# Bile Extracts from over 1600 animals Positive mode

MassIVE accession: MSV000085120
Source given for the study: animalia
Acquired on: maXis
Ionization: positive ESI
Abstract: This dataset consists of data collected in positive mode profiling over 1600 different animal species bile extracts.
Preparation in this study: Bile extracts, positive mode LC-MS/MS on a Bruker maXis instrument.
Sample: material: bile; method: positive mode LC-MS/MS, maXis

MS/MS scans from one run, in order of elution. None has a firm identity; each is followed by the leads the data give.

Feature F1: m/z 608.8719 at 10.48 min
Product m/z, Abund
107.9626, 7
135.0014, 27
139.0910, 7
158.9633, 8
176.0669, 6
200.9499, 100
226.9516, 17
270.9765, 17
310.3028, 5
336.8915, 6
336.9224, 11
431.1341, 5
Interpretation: Likely inorganic or metal-containing ion.

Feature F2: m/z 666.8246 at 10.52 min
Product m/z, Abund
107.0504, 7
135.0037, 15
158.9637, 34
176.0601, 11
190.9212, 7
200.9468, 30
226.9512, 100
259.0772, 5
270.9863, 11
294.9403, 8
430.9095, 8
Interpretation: Likely inorganic or metal-containing ion.

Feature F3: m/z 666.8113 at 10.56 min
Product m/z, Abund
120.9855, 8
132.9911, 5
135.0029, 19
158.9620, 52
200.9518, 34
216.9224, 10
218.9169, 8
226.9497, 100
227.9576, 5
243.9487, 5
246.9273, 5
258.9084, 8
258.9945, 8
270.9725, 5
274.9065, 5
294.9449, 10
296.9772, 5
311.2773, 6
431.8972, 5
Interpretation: Likely inorganic or metal-containing ion.
